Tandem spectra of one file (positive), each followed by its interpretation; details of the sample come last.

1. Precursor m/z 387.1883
data = [(70.066,88,"C4H8N+"),(72.081,88,"C4H10N+"),(84.081,20,"C5H10N+"),(86.097,35,"C5H12N+"),(116.071,84,"C5H10NO2+"),(129.103,100,"C6H13N2O+"),(143.118,12,"C7H15N2O+"),(157.097,34,"C7H13N2O2+"),(196.061,17,"C9H10NO4+"),(213.087,11,"C9H13N2O4+"),(215.139,23,"C10H19N2O3+"),(217.119,16,"C9H17N2O4+"),(231.098,76,"C9H15N2O5+"),(272.124,16,"C11H18N3O5+")]
Assignment: C16H27N4O7+; most likely C16H26N4O7 as [M+H]+. No structure assigned. tR 36 s.
Possible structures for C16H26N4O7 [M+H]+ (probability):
CC(C)C(NC(=O)CN)C(=O)NC(CC(=O)O)C(=O)N1CCCC1C(=O)O (in silico) (9%)
Asp-Val-Gly-Pro, CC(C)C(NC(=O)C(N)CC(=O)O)C(=O)NCC(=O)N1CCCC1C(=O)O (8%)
CC(C)C(N)C(=O)NCC(=O)NC(CC(=O)O)C(=O)N1CCCC1C(=O)O (in silico) (3%)
none of these (80%)

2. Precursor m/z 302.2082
data = [(70.065,5,"C4H8N+"),(72.081,30,"C4H10N+"),(84.081,9,"C5H10N+"),(86.097,100,"C5H12N+"),(110.071,9,"C5H8N3+"),(116.071,4,"C5H10NO2+"),(127.050,14,"C5H7N2O2+"),(129.103,6,"C6H13N2O+"),(132.066,40,"C5H10NO3+"),(132.102,10,"C6H14NO2+"),(143.118,20,"C7H15N2O+"),(185.165,44,"C10H21N2O+"),(189.124,11,"C8H17N2O3+"),(213.160,16,"C11H21N2O2+")]
Assignment: Ion formula probably C14H28N3O4+. tR 44 s.
Possible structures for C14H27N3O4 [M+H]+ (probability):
Leu-Val-Ala, CC(C)CC(N)C(=O)NC(C(=O)NC(C)C(=O)O)C(C)C (8%)
Leu-Ala-Val, CC(C)CC(N)C(=O)NC(C)C(=O)NC(C(=O)O)C(C)C (8%)
Ile-Val-Ala, CCC(C)C(N)C(=O)NC(C(=O)NC(C)C(=O)O)C(C)C (6%)
Val-Leu-Ala, CC(C)CC(NC(=O)C(N)C(C)C)C(=O)NC(C)C(=O)O (6%)
Val-Ile-Ala, CCC(C)C(NC(=O)C(N)C(C)C)C(=O)NC(C)C(=O)O (6%)
none of these (66%)

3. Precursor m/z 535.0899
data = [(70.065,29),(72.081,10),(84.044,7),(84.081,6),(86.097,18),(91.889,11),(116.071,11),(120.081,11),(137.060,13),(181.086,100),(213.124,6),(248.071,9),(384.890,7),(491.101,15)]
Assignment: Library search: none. No confident formula. Neutral losses: CO2 to 491.101. Low-mass fragments fit 120.081 C8H10N+, 116.071 C5H10NO2+, 86.097 C5H12N+, 84.081 C5H10N+, 84.044 C4H6NO+, 72.081 C4H10N+, 70.065 C4H8N+. Possible markers: 86.097 (leucine or isoleucine immonium), 70.065 (proline immonium). tR 155 s.

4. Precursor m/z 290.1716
data = [(72.081,54,"C4H10N+"),(74.060,70,"C3H8NO+"),(86.097,97,"C5H12N+"),(131.082,40,"C5H11N2O2+"),(132.102,43,"C6H14NO2+"),(143.118,100,"C7H15N2O+"),(147.045,21,"C9H7O2+"),(159.077,43,"C6H11N2O3+"),(182.082,21,"C9H12NO3+"),(189.124,34,"C8H17N2O3+"),(204.102,38),(210.076,22),(228.087,27),(246.097,24)]
Assignment: C12H24N3O5+; most likely C12H23N3O5 as [M+H]+. No structure assigned. tR 52 s.
Possible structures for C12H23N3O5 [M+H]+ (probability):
Thr-Gly-Ile, CCC(C)C(NC(=O)CNC(=O)C(N)C(C)O)C(=O)O (9%)
Ser-Ala-Ile, CCC(C)C(NC(=O)C(C)NC(=O)C(N)CO)C(=O)O (7%)
Gly-Ile-Thr, CCC(C)C(NC(=O)CN)C(=O)NC(C(=O)O)C(C)O (4%)
CC(C)CC(NC(=O)CNC(=O)C(N)CCO)C(=O)O (in silico) (4%)
none of these (76%)

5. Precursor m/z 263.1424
data = [(69.070,7,"C5H9+"),(82.052,3),(84.081,5,"C5H10N+"),(86.097,100,"C5H12N+"),(87.100,4),(103.039,5,"C4H7O3+"),(109.065,5,"C7H9O+"),(127.076,4,"C7H11O2+"),(150.059,12,"C5H12NO2S+"),(169.086,15,"C9H13O3+"),(246.114,5)]
Assignment: [M+H]+ of C11H22N2O3S; a weak lead is Leu-met, CSCCC(NC(=O)C(N)CC(C)C)C(=O)O or something close to it. tR 62 s.

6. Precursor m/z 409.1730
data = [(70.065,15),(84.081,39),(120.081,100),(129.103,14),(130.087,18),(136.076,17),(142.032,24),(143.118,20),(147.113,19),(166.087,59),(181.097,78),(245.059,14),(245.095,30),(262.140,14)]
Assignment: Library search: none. No confident formula. Low-mass fragments fit 147.113 C6H15N2O2+, 143.118 C7H15N2O+, 136.076 C8H10NO+, 130.087 C6H12NO2+, 129.103 C6H13N2O+, 120.081 C8H10N+, 84.081 C5H10N+, 70.065 C4H8N+. Possible markers: 136.076 (tyrosine immonium), 120.081 (phenylalanine immonium), 84.081 (lysine or pipecolate immonium). tR 30 s.

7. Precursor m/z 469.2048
data = [(54.071,5),(68.947,6),(86.096,10),(91.888,13),(91.891,8),(98.008,7),(190.130,8),(293.172,100,"C15H26NaO4+"),(294.176,23),(356.674,7),(358.938,7),(407.344,7),(437.084,7)]
Assignment: Ion formula probably C21H34NaO10+. tR 194 s.

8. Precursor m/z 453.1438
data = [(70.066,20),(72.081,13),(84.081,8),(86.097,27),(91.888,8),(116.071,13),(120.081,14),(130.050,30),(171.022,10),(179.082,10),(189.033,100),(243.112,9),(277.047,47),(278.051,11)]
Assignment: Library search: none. No confident formula. Low-mass fragments fit 130.050 C5H8NO3+, 120.081 C8H10N+, 116.071 C5H10NO2+, 86.097 C5H12N+, 84.081 C5H10N+, 72.081 C4H10N+, 70.066 C4H8N+. Possible markers: 86.097 (leucine or isoleucine immonium), 70.066 (proline immonium). tR 155 s.

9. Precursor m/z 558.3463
data = [(81.070,19,"C6H9+"),(83.086,23,"C6H11+"),(109.102,15,"C8H13+"),(121.102,15,"C9H13+"),(126.022,100,"C2H8NO3S+"),(145.102,16,"C11H13+"),(159.117,22,"C12H15+"),(161.133,18,"C12H17+"),(234.080,24,"C9H16NO4S+"),(253.195,80,"C19H25+"),(254.200,17),(271.206,32,"C19H27O+"),(307.243,18),(488.282,33,"C28H42NO4S+")]
Assignment: Ion formula probably C29H52NO7S+. Class: Steroids and steroid derivatives. tR 234 s.
Possible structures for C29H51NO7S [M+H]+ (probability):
CC(CCCC(C)C1CCC2C3C(O)CC4CC(O)CCC4(C)C3CC(O)C12C)C(=O)NCCS(=O)(=O)O (7%)
CC(CCCC(C)C1CCC2C3C(O)CC4CC(O)CC(O)C4(C)C3CCC12C)C(=O)NCCS(=O)(=O)O (4%)
none of these (89%)

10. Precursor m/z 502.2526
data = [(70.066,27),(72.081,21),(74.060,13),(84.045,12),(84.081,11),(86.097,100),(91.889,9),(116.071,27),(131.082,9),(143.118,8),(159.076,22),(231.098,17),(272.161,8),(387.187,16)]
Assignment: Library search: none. No confident formula. Low-mass fragments fit 159.076 C6H11N2O3+, 143.118 C7H15N2O+, 131.082 C5H11N2O2+, 116.071 C5H10NO2+, 86.097 C5H12N+, 84.081 C5H10N+, 84.045 C4H6NO+, 74.060 C3H8NO+, 72.081 C4H10N+, 70.066 C4H8N+. Possible markers: 86.097 (leucine or isoleucine immonium), 70.066 (proline immonium). tR 127 s.

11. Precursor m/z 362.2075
data = [(70.065,25,"C4H8N+"),(72.081,50,"C4H10N+"),(84.081,8,"C5H10N+"),(86.097,14,"C5H12N+"),(109.065,4,"C7H9O+"),(116.071,100,"C5H10NO2+"),(117.074,5),(120.081,84,"C8H10N+"),(121.084,6),(219.149,48,"C13H19N2O+"),(220.153,7),(247.144,15,"C14H19N2O2+"),(267.169,6),(340.098,3)]
Assignment: [M+H]+ of C19H27N3O4; a weak lead is Val-Phe-Pro, CC(C)C(N)C(=O)NC(Cc1ccccc1)C(=O)N1CCCC1C(=O)O or something close to it. tR 146 s.
Possible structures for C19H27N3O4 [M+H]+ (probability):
Val-Phe-Pro, CC(C)C(N)C(=O)NC(Cc1ccccc1)C(=O)N1CCCC1C(=O)O (43%)
none of these (57%)

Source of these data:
Organism or sample type: Mus musculus
MS platform: Q Exactive
Sample: material: feces; treatment: mono-colonized with Closhidium histolytica
Project: Mono-Colonized GF Reporter Mice
Accession: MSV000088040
